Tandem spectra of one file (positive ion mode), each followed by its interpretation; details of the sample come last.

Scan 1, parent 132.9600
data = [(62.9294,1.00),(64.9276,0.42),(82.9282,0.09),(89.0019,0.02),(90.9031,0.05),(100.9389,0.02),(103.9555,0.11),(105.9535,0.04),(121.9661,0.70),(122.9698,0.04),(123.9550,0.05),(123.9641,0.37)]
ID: Likely inorganic or metal-containing ion. Estimated probability 0.65. Eluted at 487 s.

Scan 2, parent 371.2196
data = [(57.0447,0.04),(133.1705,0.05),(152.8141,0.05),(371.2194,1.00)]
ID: Best ion formula, uncertain: C21H32NaO4+. This ion alone may not settle the call. Eluted at 201 s.

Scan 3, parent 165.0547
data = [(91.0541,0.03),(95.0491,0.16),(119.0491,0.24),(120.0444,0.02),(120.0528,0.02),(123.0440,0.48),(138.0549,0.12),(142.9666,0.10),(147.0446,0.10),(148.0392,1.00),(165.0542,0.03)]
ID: Ion formula C9H9O3+; adduct and structure open. Much of the strong signal is not assigned to this ion. Eluted at 23 s.

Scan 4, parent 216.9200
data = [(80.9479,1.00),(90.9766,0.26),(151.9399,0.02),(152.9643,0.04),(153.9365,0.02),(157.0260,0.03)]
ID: Likely inorganic or metal-containing ion. Estimated probability 0.80. Eluted at 710 s.

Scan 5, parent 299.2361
data = [(81.0700,0.16,"C6H9+"),(86.9711,0.03),(91.0536,0.04,"C7H7+"),(93.0697,0.07,"C7H9+"),(107.0853,0.14,"C8H11+"),(145.1014,0.05,"C11H13+"),(149.1319,0.04,"C11H17+"),(161.1334,0.05),(169.0323,0.04),(171.8694,0.05),(291.3093,0.04),(299.2358,1.00,"precursor")]
ID: Likely formula C21H30O ([M+H]+, ion C21H31O+). Estimated probability 0.71. Eluted at 450 s.
Structure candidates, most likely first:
9% C#CC1CCC2C3CC=C4CCC(O)CC4(C)C3CCC12C as [M+H]+
6% 5beta-pregnan-3,20-dione, CC(=O)C1CCC2C3CCC4CC(=O)CCC4(C)C3CCC12C as [M+H-H2O]+
5% CC12C=CCC=C1CCC1C2CCC2(C)C(CC=O)CCC12 as [M+H]+
80% something else

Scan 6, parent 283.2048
data = [(51.0149,0.05),(68.0508,0.06),(77.9480,0.06),(85.0647,0.55,"C5H9O+"),(94.0173,0.08),(111.1349,0.07),(209.1314,0.15,"C16H17+ (loss of C4H10O)"),(283.2045,1.00,"precursor")]
ID: Best ion formula, uncertain: C20H27O+. Estimated probability 0.66. Eluted at 199 s.

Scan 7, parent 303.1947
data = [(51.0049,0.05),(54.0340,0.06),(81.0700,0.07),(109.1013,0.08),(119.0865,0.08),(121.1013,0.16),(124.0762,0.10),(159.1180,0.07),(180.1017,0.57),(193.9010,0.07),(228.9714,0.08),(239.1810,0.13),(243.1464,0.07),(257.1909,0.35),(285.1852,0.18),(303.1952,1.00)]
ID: Ion formula C19H27O3+; adduct and structure open. This ion alone may not settle the call. Eluted at 235 s.

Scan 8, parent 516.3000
data = [(86.0965,0.11,"C5H12N+"),(104.1068,1.00,"C5H14NO+"),(124.0015,0.06),(127.0859,0.06),(136.9913,0.06),(146.9818,0.24),(162.9774,0.06),(230.9688,0.07),(368.8746,0.07),(454.9696,0.07),(457.2321,0.24)]
ID: Best ion formula, uncertain: C26H46NO7S+. The call may need more than this one scan. Estimated probability 0.54. Eluted at 352 s.

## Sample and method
Source: Rattus norvegicus
MS platform: Q Exactive
Method: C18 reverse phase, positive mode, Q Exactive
Material: cecum
Setting: site NY
Extract: 50% MeOH
Title: CMI - SEED - Cecum Metabolomics
Repository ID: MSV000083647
